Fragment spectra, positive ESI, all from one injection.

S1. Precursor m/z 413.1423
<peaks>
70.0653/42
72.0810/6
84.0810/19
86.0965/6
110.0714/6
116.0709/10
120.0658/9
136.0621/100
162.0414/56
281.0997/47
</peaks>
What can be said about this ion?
Likely N6-Threonylcarbamoyladenosine, CC(O)C(NC(=O)Nc1ncnc2c1ncn2C1OC(CO)C(O)C1O)C(=O)O (C15H20N6O8, [M+H]+). Likely class: Purine nucleosides. Estimated probability 0.72. Eluted at 194 s.
Fragment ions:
281.0997 C10H13N6O4+ (piece *n1cnc2c(NC(=O)NC(C(=O)O)C(C)O)ncnc21)
162.0414 C6H4N5O+
136.0621 C5H6N5+ protonated adenine
120.0658 C4H10NO3+ (piece *NC(C(=O)O)C(C)O)
116.0709 C5H10NO2+
110.0714 C5H8N3+
86.0965 C5H12N+
84.0810 C5H10N+
72.0810 C4H10N+
70.0653 C4H8N+
Structure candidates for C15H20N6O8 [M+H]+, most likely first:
N6-Threonylcarbamoyladenosine, CC(O)C(NC(=O)Nc1ncnc2c1ncn2C1OC(CO)C(O)C1O)C(=O)O (72%)
CC(O)C(NC(=O)Nc1ncnc2nc[nH]c12)C(=O)OC1OC(CO)C(O)C1O (3%)
none of these (25%)

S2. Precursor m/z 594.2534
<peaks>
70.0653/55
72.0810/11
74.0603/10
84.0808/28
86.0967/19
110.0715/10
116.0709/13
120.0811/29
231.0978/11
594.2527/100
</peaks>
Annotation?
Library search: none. Candidate ion formulas, none certain: C24H40N3O14+ 0.15. Low-mass fragments fit 120.0811 C8H10N+, 116.0709 C5H10NO2+, 110.0715 C5H8N3+, 86.0967 C5H12N+, 84.0808 C5H10N+, 74.0603 C3H8NO+, 72.0810 C4H10N+, 70.0653 C4H8N+. Eluted at 223 s.

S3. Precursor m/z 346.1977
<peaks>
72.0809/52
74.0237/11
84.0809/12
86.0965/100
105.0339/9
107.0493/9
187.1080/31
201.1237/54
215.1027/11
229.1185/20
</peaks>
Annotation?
[M+H]+ of C15H27N3O6; a weak lead is Asp-Leu-Val, CC(C)CC(NC(=O)C(N)CC(=O)O)C(=O)NC(C(=O)O)C(C)C or something close to it. Estimated probability 0.52. Eluted at 228 s.
Fragment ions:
229.1185 C10H17N2O4+
215.1027 C9H15N2O4+
201.1237 C9H17N2O3+
187.1080 C8H15N2O3+
107.0493 C7H7O+
105.0339 C7H5O+
86.0965 C5H12N+
84.0809 C5H10N+
74.0237 C2H4NO2+
72.0809 C4H10N+
Structure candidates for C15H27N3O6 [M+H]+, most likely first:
Asp-Leu-Val, CC(C)CC(NC(=O)C(N)CC(=O)O)C(=O)NC(C(=O)O)C(C)C (8%)
Asp-Ile-Val, CCC(C)C(NC(=O)C(N)CC(=O)O)C(=O)NC(C(=O)O)C(C)C (7%)
none of these (85%)

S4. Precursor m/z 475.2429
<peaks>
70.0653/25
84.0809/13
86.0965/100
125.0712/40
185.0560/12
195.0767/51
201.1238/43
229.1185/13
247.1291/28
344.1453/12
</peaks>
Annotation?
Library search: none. No confident formula. Low-mass fragments fit 125.0712 C6H9N2O+, 86.0965 C5H12N+, 84.0809 C5H10N+, 70.0653 C4H8N+. Eluted at 242 s.

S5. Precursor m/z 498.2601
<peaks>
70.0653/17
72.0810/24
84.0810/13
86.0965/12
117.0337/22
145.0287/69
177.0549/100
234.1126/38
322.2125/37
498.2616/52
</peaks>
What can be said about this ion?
[M+H]+ of C27H35N3O6; a weak lead is COc1cc(C=CC(=O)NCCCCN(CCCN)C(=O)C=Cc2ccc(O)c(OC)c2)ccc1O or something close to it. Estimated probability 0.52. Eluted at 243 s.
Fragment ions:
498.2616 C27H36N3O6+ precursor
322.2125 C17H28N3O3+
234.1126 C13H16NO3+
177.0549 C10H9O3+
145.0287 C9H5O2+
117.0337 C8H5O+
86.0965 C5H12N+
84.0810 C5H10N+
72.0810 C4H10N+
70.0653 C4H8N+

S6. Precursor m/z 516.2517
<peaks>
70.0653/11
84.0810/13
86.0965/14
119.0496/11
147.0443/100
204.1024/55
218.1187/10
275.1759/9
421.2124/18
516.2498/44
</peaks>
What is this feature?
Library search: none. No confident formula. Low-mass fragments fit 86.0965 C5H12N+, 84.0810 C5H10N+, 70.0653 C4H8N+. Eluted at 245 s.

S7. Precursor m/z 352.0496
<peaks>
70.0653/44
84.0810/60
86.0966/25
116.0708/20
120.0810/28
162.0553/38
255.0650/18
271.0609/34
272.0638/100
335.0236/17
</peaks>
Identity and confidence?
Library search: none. No confident formula. Precursor loses NH3 to 335.0236. Low-mass fragments fit 120.0810 C8H10N+, 116.0708 C5H10NO2+, 86.0966 C5H12N+, 84.0810 C5H10N+, 70.0653 C4H8N+. Eluted at 250 s.

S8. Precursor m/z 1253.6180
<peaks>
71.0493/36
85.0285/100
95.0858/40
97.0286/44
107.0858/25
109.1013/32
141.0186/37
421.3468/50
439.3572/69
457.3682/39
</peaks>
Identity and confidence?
[M+H]+ of C59H96O28; a weak lead is CC1OC(OC2C(OC3CCC4(C)C(CCC5(C)C4CC=C4C6CC(C)(CO)CCC6(C(=O)OC6OC(COC7OC(CO)C(O)C(O)C7O)C(O)C(O)C6OC6OC(CO)C(O)C(O)C6O)CCC45C)C3(C)CO)OCC(O)C2O)C(O)C(O)C1O or something close to it. Likely class: Prenol lipids. Estimated probability 0.52. Eluted at 258 s.
Fragment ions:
457.3682 C30H49O3+
439.3572 C30H47O2+
421.3468 C30H45O+
141.0186 C6H5O4+
109.1013 C8H13+
107.0858 C8H11+
97.0286 C5H5O2+
95.0858 C7H11+
85.0285 C4H5O2+
71.0493 C4H7O+

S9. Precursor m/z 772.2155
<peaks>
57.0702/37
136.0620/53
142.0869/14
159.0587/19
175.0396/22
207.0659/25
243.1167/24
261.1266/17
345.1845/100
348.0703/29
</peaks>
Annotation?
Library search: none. No confident formula. Low-mass fragments fit 142.0869 C7H12NO2+, 136.0620 C5H6N5+, 57.0702 C4H9+. Eluted at 261 s.

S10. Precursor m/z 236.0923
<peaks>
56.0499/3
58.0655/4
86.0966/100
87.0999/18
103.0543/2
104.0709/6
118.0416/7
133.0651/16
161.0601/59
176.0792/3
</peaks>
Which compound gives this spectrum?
Ion formula probably C12H14NO4+. Eluted at 271 s.

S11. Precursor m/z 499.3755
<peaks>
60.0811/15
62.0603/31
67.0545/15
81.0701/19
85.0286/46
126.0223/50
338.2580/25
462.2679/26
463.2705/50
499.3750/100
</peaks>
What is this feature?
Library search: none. No confident formula. Low-mass fragments fit 85.0286 C4H5O2+, 81.0701 C6H9+, 67.0545 C5H7+, 62.0603 C2H8NO+, 60.0811 C3H10N+. Eluted at 328 s.

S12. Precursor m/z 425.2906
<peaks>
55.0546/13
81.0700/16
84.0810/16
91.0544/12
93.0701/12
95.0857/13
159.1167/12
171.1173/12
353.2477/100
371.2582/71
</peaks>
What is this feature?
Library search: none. No confident formula. Precursor loses 3 H2O to 371.2582. Low-mass fragments fit 171.1173 C13H15+, 159.1167 C12H15+, 95.0857 C7H11+, 93.0701 C7H9+, 91.0544 C7H7+, 84.0810 C5H10N+, 81.0700 C6H9+, 55.0546 C4H7+. Eluted at 330 s.

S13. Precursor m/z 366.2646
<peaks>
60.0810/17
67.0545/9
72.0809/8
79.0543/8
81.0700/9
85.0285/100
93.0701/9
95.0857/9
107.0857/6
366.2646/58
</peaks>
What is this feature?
Tentatively the lipid CAR 14:3 (C21H35NO4, [M+H]+). Estimated probability 0.67. Eluted at 347 s.
Fragment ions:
366.2646 C21H36NO4+ precursor
107.0857 C8H11+
95.0857 C7H11+
93.0701 C7H9+
85.0285 C4H5O2+
81.0700 C6H9+
79.0543 C6H7+
72.0809 C4H10N+
67.0545 C5H7+
60.0810 C3H10N+

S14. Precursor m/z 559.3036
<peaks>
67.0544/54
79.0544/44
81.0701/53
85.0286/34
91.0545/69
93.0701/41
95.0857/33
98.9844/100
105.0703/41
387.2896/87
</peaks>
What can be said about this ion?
Tentatively the lipid LPG 22:5 (C28H47O9P, [M+H]+). Estimated probability 0.67. Eluted at 369 s.
Fragment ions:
387.2896 C25H39O3+
105.0703 C8H9+
98.9844 H4O4P+
95.0857 C7H11+
93.0701 C7H9+
91.0545 C7H7+
85.0286 C4H5O2+
81.0701 C6H9+
79.0544 C6H7+
67.0544 C5H7+

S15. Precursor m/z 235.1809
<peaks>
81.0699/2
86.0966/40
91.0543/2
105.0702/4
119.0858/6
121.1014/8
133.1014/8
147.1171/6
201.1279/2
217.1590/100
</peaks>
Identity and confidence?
Likely formula C14H22N2O ([M+H]+, ion C14H23N2O+). Some main peaks are unassigned, so the spectrum may be mixed. Eluted at 383 s.

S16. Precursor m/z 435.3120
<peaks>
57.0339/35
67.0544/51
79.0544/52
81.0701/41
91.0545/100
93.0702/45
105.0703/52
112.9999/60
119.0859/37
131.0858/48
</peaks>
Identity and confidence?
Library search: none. No confident formula. Low-mass fragments fit 131.0858 C10H11+, 119.0859 C9H11+, 105.0703 C8H9+, 93.0702 C7H9+, 91.0545 C7H7+, 81.0701 C6H9+, 79.0544 C6H7+, 67.0544 C5H7+, 57.0339 C3H5O+. Eluted at 410 s.

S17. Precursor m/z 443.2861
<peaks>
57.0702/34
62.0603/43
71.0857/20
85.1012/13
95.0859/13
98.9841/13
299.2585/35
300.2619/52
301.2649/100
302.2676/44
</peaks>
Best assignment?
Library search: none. No confident formula. Low-mass fragments fit 95.0859 C7H11+, 85.1012 C6H13+, 71.0857 C5H11+, 62.0603 C2H8NO+, 57.0702 C4H9+. Eluted at 421 s.

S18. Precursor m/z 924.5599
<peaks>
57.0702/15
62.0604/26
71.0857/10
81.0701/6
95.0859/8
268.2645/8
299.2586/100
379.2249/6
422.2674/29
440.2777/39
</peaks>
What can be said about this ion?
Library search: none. No confident formula. Low-mass fragments fit 95.0859 C7H11+, 81.0701 C6H9+, 71.0857 C5H11+, 62.0604 C2H8NO+, 57.0702 C4H9+. Eluted at 425 s.

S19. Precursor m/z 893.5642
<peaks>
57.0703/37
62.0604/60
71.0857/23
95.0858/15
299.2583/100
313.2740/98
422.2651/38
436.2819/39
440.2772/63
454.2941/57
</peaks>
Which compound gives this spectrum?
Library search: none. No confident formula. Low-mass fragments fit 95.0858 C7H11+, 71.0857 C5H11+, 62.0604 C2H8NO+, 57.0703 C4H9+. Eluted at 445 s.

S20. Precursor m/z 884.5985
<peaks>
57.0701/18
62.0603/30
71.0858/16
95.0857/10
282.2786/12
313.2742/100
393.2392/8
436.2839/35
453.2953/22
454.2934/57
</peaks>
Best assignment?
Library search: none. No confident formula. Low-mass fragments fit 95.0857 C7H11+, 71.0858 C5H11+, 62.0603 C2H8NO+, 57.0701 C4H9+. Eluted at 447 s.

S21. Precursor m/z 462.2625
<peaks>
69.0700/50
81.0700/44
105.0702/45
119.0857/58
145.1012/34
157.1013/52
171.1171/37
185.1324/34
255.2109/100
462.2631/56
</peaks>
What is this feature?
Ion formula probably C22H41NO7P+. Possibly formed in the source. Estimated probability 0.68. Eluted at 453 s.
Fragment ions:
462.2631 C22H41NO7P+ precursor
255.2109 C19H27+
185.1324 C14H17+
171.1171 C13H15+
157.1013 C12H13+
145.1012 C11H13+
119.0857 C9H11+
105.0702 C8H9+
81.0700 C6H9+
69.0700 C5H9+

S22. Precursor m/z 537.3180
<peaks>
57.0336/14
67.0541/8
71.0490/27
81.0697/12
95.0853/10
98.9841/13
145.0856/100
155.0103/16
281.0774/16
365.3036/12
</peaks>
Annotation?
Ion formula probably C26H50O9P+. Eluted at 507 s.
Fragment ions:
155.0103 C3H8O5P+
145.0856 C7H13O3+
98.9841 H4O4P+
95.0853 C7H11+
81.0697 C6H9+
71.0490 C4H7O+
67.0541 C5H7+
57.0336 C3H5O+

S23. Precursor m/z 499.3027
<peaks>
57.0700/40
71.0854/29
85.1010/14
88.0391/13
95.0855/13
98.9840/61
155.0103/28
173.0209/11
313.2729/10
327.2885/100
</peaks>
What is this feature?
Tentatively the lipid LPG 17:0 (C23H47O9P, [M+H]+). Estimated probability 0.65. Eluted at 513 s.
Fragment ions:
327.2885 C20H39O3+
313.2729 C19H37O3+
173.0209 C3H10O6P+
155.0103 C3H8O5P+
98.9840 H4O4P+
95.0855 C7H11+
85.1010 C6H13+
71.0854 C5H11+
57.0700 C4H9+

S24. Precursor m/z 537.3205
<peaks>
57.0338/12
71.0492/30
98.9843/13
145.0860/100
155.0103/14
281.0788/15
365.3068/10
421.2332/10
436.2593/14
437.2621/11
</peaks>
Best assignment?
Ion formula probably C26H50O9P+. Eluted at 530 s.
Fragment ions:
365.3068 C23H41O3+
281.0788 C10H18O7P+
155.0103 C3H8O5P+
145.0860 C7H13O3+
98.9843 H4O4P+
71.0492 C4H7O+
57.0338 C3H5O+

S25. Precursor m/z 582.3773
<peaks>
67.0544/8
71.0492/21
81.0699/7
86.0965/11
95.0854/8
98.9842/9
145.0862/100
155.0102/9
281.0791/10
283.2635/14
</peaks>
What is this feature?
Ion formula probably C28H57NO9P+. Estimated probability 0.66. Eluted at 530 s.
Fragment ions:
283.2635 C18H35O2+
281.0791 C10H18O7P+
155.0102 C3H8O5P+
145.0862 C7H13O3+
98.9842 H4O4P+
95.0854 C7H11+
81.0699 C6H9+
71.0492 C4H7O+
67.0544 C5H7+

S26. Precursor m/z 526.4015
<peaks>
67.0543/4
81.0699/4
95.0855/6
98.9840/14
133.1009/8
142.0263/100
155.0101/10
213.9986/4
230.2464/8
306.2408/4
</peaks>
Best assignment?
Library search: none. No confident formula. Low-mass fragments fit 133.1009 C10H13+, 95.0855 C7H11+. Eluted at 539 s.

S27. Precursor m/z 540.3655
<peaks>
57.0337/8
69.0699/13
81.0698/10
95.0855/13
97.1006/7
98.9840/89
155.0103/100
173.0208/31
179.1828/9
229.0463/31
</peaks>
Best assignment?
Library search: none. No confident formula. Low-mass fragments fit 95.0855 C7H11+, 81.0698 C6H9+, 69.0699 C5H9+, 57.0337 C3H5O+. Eluted at 582 s.

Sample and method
Organism or sample type: Mus musculus
Mass spectrometer: Q Exactive
Study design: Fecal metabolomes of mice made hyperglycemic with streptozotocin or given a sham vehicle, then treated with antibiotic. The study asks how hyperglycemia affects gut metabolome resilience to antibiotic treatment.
Strain: C57BL/6J
Method: Q Exactive
Material: feces
Project: Hyperglycemic Gut Antibiotic Resilience
MassIVE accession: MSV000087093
